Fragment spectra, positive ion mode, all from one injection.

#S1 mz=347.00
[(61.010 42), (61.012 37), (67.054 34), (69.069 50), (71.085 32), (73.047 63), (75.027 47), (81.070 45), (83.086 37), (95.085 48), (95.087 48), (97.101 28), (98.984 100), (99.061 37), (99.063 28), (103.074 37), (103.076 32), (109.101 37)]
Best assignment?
Low-mass fragments fit 109.101 C8H13+, 97.101 C7H13+, 81.070 C6H9+. tR 877 s.

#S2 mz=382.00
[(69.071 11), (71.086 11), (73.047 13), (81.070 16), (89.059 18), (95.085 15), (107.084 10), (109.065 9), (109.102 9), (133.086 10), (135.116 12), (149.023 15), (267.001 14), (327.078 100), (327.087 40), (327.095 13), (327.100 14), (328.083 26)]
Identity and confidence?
Low-mass fragments fit 109.065 C7H9O+, 81.070 C6H9+, 71.086 C5H11+. tR 877 s.

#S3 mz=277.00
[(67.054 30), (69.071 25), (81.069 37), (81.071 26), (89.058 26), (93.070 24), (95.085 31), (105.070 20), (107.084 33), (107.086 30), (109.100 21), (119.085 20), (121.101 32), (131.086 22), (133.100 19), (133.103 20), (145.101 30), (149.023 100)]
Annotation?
Low-mass fragments fit 93.070 C7H9+. tR 877 s.

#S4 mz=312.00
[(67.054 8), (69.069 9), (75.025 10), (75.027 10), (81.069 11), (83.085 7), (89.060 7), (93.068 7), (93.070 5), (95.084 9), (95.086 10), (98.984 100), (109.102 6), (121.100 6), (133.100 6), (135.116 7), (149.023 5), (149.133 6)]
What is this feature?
Low-mass fragments fit 95.086 C7H11+, 93.070 C7H9+, 89.060 C4H9O2+, 83.085 C6H11+. tR 877 s.

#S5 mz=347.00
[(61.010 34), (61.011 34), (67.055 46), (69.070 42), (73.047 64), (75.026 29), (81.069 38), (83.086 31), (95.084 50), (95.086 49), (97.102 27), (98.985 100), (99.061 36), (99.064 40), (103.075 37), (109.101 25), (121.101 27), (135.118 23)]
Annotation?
Low-mass fragments fit 121.101 C9H13+, 109.101 C8H13+, 103.075 C5H11O2+, 97.102 C7H13+, 95.086 C7H11+, 83.086 C6H11+, 69.070 C5H9+, 67.055 C5H7+. tR 877 s.

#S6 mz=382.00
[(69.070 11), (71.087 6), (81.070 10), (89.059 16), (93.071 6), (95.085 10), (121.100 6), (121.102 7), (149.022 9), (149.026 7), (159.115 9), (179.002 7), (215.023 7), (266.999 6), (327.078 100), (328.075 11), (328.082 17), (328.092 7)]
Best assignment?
Low-mass fragments fit 81.070 C6H9+, 69.070 C5H9+. tR 877 s.

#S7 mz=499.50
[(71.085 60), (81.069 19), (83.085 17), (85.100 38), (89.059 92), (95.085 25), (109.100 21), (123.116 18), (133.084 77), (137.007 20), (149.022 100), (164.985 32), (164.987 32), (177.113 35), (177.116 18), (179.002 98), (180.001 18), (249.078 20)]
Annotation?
Low-mass fragments fit 83.085 C6H11+. tR 877 s.

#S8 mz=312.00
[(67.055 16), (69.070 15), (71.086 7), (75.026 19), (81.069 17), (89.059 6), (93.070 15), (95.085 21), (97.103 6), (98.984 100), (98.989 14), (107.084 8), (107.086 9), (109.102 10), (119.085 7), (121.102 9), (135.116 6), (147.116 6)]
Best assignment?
Low-mass fragments fit 93.070 C7H9+, 71.086 C5H11+, 69.070 C5H9+, 67.055 C5H7+. tR 877 s.

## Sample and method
Source given for the study: Water
Study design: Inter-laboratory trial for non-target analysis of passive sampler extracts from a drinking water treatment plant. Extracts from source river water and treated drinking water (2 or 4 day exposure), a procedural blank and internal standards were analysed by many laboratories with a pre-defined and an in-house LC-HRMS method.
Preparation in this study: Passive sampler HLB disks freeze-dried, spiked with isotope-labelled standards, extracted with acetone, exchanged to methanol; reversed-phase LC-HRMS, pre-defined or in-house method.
Material: drinking water passive sampler extract
Method: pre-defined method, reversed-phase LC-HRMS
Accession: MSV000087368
